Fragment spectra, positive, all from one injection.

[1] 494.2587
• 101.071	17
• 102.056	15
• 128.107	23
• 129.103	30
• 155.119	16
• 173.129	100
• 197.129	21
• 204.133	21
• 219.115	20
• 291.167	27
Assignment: Low-mass fragments fit 173.129 C8H17N2O2+, 129.103 C6H13N2O+, 128.107 C7H14NO+, 101.071 C4H9N2O+. RT 196 s.

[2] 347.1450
• 186.099	29
• 197.092	11 C9H13N2O3+
• 199.107	12 C9H15N2O3+
• 200.116	37
• 227.102	13 C10H15N2O4+
• 244.105	11 C10H16N2O5+•
• 244.142	13
• 288.131	10 C12H20N2O6+•
• 303.119	65 C12H19N2O7+ (loss of C2H4O)
• 347.146	100 precursor
Assignment: Likely Porphyra-334, COC1=C(NC(C(=O)O)C(C)O)CC(O)(CO)CC1=NCC(=O)O (C14H22N2O8, [M+H]+). Likely class: Carboxylic acids and derivatives. Estimated probability 0.79. RT 44 s.
Chance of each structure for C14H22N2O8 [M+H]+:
Porphyra-334, COC1=C(NC(C(=O)O)C(C)O)CC(O)(CO)CC1=NCC(=O)O 0.79
not listed 0.21

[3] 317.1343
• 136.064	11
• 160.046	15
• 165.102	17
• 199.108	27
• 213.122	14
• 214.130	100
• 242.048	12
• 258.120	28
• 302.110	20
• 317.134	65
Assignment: Ion C13H21N2O7+, likely [M+H]+ of C13H20N2O7; structure open. RT 49 s.

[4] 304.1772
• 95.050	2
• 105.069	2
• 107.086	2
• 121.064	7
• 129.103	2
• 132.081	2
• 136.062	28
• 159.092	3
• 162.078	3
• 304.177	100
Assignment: Low-mass fragments fit 162.078 C7H8N5+, 159.092 C10H11N2+, 136.062 C5H6N5+, 132.081 C9H10N+, 95.050 C6H7O+. RT 223 s.

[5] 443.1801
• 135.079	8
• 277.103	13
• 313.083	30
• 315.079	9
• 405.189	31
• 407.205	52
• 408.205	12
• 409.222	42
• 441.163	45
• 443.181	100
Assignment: Neutral losses: HCl to 407.205. RT 306 s.

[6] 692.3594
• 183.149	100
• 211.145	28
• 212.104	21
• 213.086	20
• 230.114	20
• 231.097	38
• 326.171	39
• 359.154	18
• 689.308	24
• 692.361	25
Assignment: Unassigned. RT 215 s.

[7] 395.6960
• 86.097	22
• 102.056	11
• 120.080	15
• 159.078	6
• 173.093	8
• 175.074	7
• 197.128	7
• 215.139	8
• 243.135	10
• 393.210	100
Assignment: Low-mass fragments fit 102.056 C4H8NO2+, 86.097 C5H12N+. RT 222 s.

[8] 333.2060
• 91.055	71 C7H7+
• 105.070	98 C8H9+
• 117.070	92 C9H9+
• 129.070	69 C10H9+
• 131.086	83 C10H11+
• 133.101	65 C10H13+
• 143.085	86 C11H11+
• 145.101	100 C11H13+
• 157.101	88 C12H13+
• 171.115	65
Assignment: Ion C20H29O4+, likely [M+H]+ of C20H28O4; structure open. Estimated probability 0.74. RT 319 s.

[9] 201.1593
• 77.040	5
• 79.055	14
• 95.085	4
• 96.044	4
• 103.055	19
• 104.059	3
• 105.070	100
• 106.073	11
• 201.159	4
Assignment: Unknown. RT 219 s.

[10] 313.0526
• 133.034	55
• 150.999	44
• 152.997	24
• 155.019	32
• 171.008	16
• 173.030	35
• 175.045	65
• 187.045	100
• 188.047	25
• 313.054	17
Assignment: Neutral losses: C6H10O5 to 150.999. RT 38 s.

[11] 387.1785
• 107.086	13 C8H11+
• 119.086	12 C9H11+
• 121.064	14 C8H9O+
• 131.085	16 C10H11+
• 133.102	22 C10H13+
• 147.080	15 C10H11O+
• 159.081	15 C11H11O+
• 371.181	22
• 385.164	18
• 387.177	100 precursor
Assignment: Ion formula probably C20H28NaO6+. A better scan would help confirm this. Estimated probability 0.78. RT 288 s.

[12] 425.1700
• 209.078	10 C9H14NaO4+
• 263.090	12 C12H16NaO5+
• 371.182	17
• 387.178	8
• 389.194	100 C20H30NaO6+ (loss of HCl)
• 390.198	17
• 391.209	35
• 423.201	14
• 423.233	22
• 425.169	31 precursor
Assignment: Ion C20H31ClNaO6+, likely [M+Na]+ of C20H31ClO6; structure open. Estimated probability 0.79. RT 303 s.

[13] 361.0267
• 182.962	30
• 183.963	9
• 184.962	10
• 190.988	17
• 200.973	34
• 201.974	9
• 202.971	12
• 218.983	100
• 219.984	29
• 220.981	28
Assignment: Likely inorganic or metal-containing ion. Estimated probability 0.80. RT 27 s.

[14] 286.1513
• 84.045	35 C4H6NO+
• 116.071	19 C5H10NO2+
• 136.062	100 C5H6N5+
• 139.050	21 C6H7N2O2+
• 170.029	39
• 181.097	73 C9H13N2O2+
• 182.099	14
• 190.987	15
• 209.092	73 C10H13N2O3+ (loss of CH7N3O)
• 286.151	22 precursor
Assignment: Ion formula probably C11H20N5O4+. Likely class: Carboxylic acids and derivatives. Estimated probability 0.64. RT 46 s.
Chance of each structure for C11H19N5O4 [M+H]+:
NC(N)=NCCCC(NC(=O)C1CCC(=O)N1)C(=O)O 0.39
NC(N)=NCCCC(NC(=O)C1CC(=O)CN1)C(=O)O (in silico) 0.03
not listed 0.58

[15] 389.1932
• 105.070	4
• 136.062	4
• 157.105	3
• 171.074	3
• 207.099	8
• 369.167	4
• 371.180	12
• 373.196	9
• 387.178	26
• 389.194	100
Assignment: Ion formula probably C20H30NaO6+. RT 268 s.

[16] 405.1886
• 91.054	20 C7H7+
• 105.069	23 C8H9+
• 107.049	20 C7H7O+
• 131.085	23 C10H11+
• 371.182	16
• 387.176	18
• 389.191	24
• 403.173	36
• 403.208	34
• 405.189	100 precursor
Assignment: Ion formula probably C20H30NaO7+. Estimated probability 0.83. RT 314 s.

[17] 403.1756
• 91.055	53 C7H7+
• 105.070	89 C8H9+
• 107.050	57 C7H7O+
• 133.064	47
• 137.060	48 C8H9O2+
• 147.080	46 C10H11O+
• 155.086	56 C12H11+
• 203.143	47 C14H19O+
• 387.177	90
• 403.174	100 precursor
Assignment: Ion C22H27O7+, likely [M+H]+ of C22H26O7; structure open. Estimated probability 0.77. RT 313 s.

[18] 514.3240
• 86.099	12
• 120.082	5 C8H10N+
• 171.113	16 C8H15N2O2+
• 185.166	48 C10H21N2O+
• 203.103	100 C8H15N2O4+
• 204.106	10
• 213.160	54 C11H21N2O2+
• 214.163	9
• 286.138	19
• 302.170	6
Assignment: Ion C24H44N5O7+, likely [M+H]+ of C24H43N5O7; structure open. Estimated probability 0.71. RT 225 s.

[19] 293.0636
• 81.033	6 C5H5O+
• 85.028	19 C4H5O2+
• 127.037	10 C4H8NaO3+
• 129.016	85 C3H6NaO4+
• 160.097	32
• 185.042	100 C6H10NaO5+
• 186.044	7
• 291.069	56
• 291.146	6
• 293.064	6 precursor
Assignment: Ion formula probably C12H14NaO7+. Estimated probability 0.74. RT 32 s.
Chance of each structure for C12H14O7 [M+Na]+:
O=C(O)c1ccc(OC2OC(CO)C(O)C2O)cc1 0.13
not listed 0.87

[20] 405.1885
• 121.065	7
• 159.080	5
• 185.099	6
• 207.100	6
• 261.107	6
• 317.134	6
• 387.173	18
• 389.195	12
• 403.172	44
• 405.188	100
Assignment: Ion formula probably C20H30NaO7+. RT 268 s.

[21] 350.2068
• 86.097	7 C5H12N+
• 105.069	5 C8H9+
• 120.081	39 C8H10N+
• 121.083	4
• 136.063	100 C7H8N2O+•
• 137.060	8 C8H9O2+
• 159.081	4 C11H11O+
• 177.097	4
• 205.118	5 C8H17N2O4+
• 348.165	12
Assignment: Ion C18H28N3O4+, likely [M+H]+ of C18H27N3O4; structure open. A better scan would help confirm this. Estimated probability 0.83. RT 227 s.
Chance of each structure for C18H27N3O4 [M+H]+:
Phe-Leu-Ala, CC(C)CC(NC(=O)C(N)Cc1ccccc1)C(=O)NC(C)C(=O)O 0.11
Phe-Ala-Ile, CCC(C)C(NC(=O)C(C)NC(=O)C(N)Cc1ccccc1)C(=O)O 0.06
Phe-Ile-Ala, CCC(C)C(NC(=O)C(N)Cc1ccccc1)C(=O)NC(C)C(=O)O 0.05
not listed 0.78

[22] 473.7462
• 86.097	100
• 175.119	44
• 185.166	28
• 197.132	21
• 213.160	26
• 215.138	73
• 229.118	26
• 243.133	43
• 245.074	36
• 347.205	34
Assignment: Low-mass fragments fit 86.097 C5H12N+. RT 212 s.

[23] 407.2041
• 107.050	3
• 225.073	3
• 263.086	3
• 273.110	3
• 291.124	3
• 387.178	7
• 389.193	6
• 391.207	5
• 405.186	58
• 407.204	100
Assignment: Ion formula probably C20H32NaO7+. Another ion of the same compound would help confirm this. RT 276 s.

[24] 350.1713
• 86.097	5 C5H12N+
• 91.056	5
• 116.071	32 C5H10NO2+
• 117.073	5
• 120.081	15 C8H10N+
• 136.076	100 C8H10NO+
• 137.078	7
• 155.085	4
• 187.106	11
• 207.112	11 C11H15N2O2+
Assignment: [M+H]+ of C17H23N3O5; a weak lead is Ala-Tyr-Pro, CC(N)C(=O)NC(Cc1ccc(O)cc1)C(=O)N1CCCC1C(=O)O or something close to it. Likely class: Carboxylic acids and derivatives. Estimated probability 0.52. RT 181 s.
Chance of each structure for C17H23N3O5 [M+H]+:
Ala-Tyr-Pro, CC(N)C(=O)NC(Cc1ccc(O)cc1)C(=O)N1CCCC1C(=O)O 0.27
Tyr-Ala-Pro, CC(NC(=O)C(N)Cc1ccc(O)cc1)C(=O)N1CCCC1C(=O)O 0.14
not listed 0.59

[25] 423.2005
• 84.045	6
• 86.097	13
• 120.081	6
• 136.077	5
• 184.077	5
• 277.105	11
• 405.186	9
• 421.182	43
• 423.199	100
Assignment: Low-mass fragments fit 120.081 C8H10N+, 86.097 C5H12N+, 84.045 C4H6NO+. RT 221 s.

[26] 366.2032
• 86.098	21
• 116.071	28 C5H10NO2+
• 120.081	100 C8H10N+
• 121.084	14
• 129.101	9
• 131.085	8 C10H11+
• 176.106	43
• 186.090	10
• 221.126	13
• 233.161	14
Assignment: [M+H]+ of C18H27N3O5; a weak lead is Phe-Leu-Ser, CC(C)CC(NC(=O)C(N)Cc1ccccc1)C(=O)NC(CO)C(=O)O or something close to it. Likely class: Polypeptides. A better scan would help confirm this. Estimated probability 0.52. RT 205 s.
Chance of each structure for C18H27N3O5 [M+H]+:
Phe-Ile-Ser, CCC(C)C(NC(=O)C(N)Cc1ccccc1)C(=O)NC(CO)C(=O)O 0.16
Phe-Leu-Ser, CC(C)CC(NC(=O)C(N)Cc1ccccc1)C(=O)NC(CO)C(=O)O 0.15
Leu-Phe-Ser, CC(C)CC(N)C(=O)NC(Cc1ccccc1)C(=O)NC(CO)C(=O)O 0.03
not listed 0.66

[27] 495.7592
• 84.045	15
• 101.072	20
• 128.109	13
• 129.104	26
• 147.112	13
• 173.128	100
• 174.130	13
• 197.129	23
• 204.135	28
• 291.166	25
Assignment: Low-mass fragments fit 101.072 C4H9N2O+. RT 195 s.

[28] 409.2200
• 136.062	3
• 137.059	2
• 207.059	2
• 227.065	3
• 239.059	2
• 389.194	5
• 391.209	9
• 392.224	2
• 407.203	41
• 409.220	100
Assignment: The ion is C20H34NaO7+. A better scan would help confirm this. RT 269 s.

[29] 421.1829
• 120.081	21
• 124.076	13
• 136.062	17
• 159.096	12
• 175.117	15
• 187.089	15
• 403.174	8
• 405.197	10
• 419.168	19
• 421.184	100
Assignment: Neutral losses: H2O to 403.174. Low-mass fragments fit 120.081 C8H10N+. RT 229 s.

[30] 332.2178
• 86.098	6
• 93.070	6 C7H9+
• 109.066	8
• 136.061	100 C4H10NO4+
• 137.063	13
• 156.139	6 C9H18NO+
• 159.076	17 C6H11N2O3+
• 161.097	6 C11H13O+
• 219.132	11
• 230.129	7 C13H16N3O+
Assignment: Ion formula probably C15H30N3O5+. Estimated probability 0.70. RT 232 s.
Chance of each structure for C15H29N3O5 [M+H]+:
Marimastat, CNC(=O)C(NC(=O)C(CC(C)C)C(O)C(=O)NO)C(C)(C)C 0.33
Ile-Leu-Ser, CCC(C)C(N)C(=O)NC(CC(C)C)C(=O)NC(CO)C(=O)O 0.05
Ser-Leu-Leu, CC(C)CC(NC(=O)C(CC(C)C)NC(=O)C(N)CO)C(=O)O 0.04
Leu-Leu-Ser, CC(C)CC(N)C(=O)NC(CC(C)C)C(=O)NC(CO)C(=O)O 0.04
Ile-Ile-Ser, CCC(C)C(N)C(=O)NC(C(=O)NC(CO)C(=O)O)C(C)CC 0.03
not listed 0.51

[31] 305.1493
• 109.066	5
• 124.077	9
• 136.076	100 C8H10NO+
• 137.082	8
• 139.051	5 C6H7N2O2+
• 152.069	12
• 159.081	5 C11H11O+
• 164.070	53 C9H10NO2+
• 215.046	12
Assignment: The ion is C16H21N2O4+. A better scan would help confirm this. Estimated probability 0.93. RT 250 s.

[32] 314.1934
• 98.060	7 C5H8NO+
• 195.113	25
• 210.124	19 C10H16N3O2+
• 237.135	8 C11H17N4O2+ (loss of CH7N3O)
• 238.119	100
• 239.121	11
• 271.188	13 C11H23N6O2+ (loss of HNCO)
• 280.140	10
• 297.167	10 C12H21N6O3+ (loss of NH3)
• 314.192	12 precursor
Assignment: Ion formula probably C12H24N7O3+. Estimated probability 0.69. RT 44 s.
Chance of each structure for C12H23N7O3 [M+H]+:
NC(=O)NCCCC1NC(=O)C(CCCN=C(N)N)NC1=O (in silico) 0.18
not listed 0.82

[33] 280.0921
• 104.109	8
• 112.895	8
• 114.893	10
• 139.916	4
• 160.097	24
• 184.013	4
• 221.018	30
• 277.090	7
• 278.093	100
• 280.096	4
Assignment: The ion is C8H20NNaO6P+. Another ion of the same compound would help confirm this. Some main peaks are unassigned, so the spectrum may be mixed. RT 31 s.

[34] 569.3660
• 86.097	19 C5H12N+
• 185.166	12
• 199.180	57
• 200.184	13
• 226.118	34 C8H14N6O2+•
• 227.102	37
• 227.176	100 C12H23N2O2+
• 228.134	45
• 228.178	14
• 326.245	22 C17H32N3O3+
Assignment: Ion formula probably C27H49N6O7+. Estimated probability 0.80. RT 231 s.
Chance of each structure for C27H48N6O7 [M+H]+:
CCC(C)C(NC(=O)C(N)CC(C)C)C(=O)NC(C(=O)NC(CCC(N)=O)C(=O)N1CCCC1C(=O)O)C(C)C (in silico) 0.06
CCC(C)C(NC(=O)C(N)C(C)C)C(=O)NC(CC(C)C)C(=O)N1CCCC1C(=O)NC(C)C(=O)NCC(=O)O 0.05
CC(C)CC(N)C(=O)NC(CC(C)C)C(=O)NC(CCC(N)=O)C(=O)NC(C(=O)N1CCCC1C(=O)O)C(C)C (in silico) 0.04
not listed 0.85

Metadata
Organism: Gracilaria
Acquired on: maXis
Preparation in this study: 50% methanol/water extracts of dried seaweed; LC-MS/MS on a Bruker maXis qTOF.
Sample metadata: extract: 50% methanol/water; material: seaweed thallus
Title: Macroalgae samples from Kona, HI
Keywords: seaweed, macroalgae
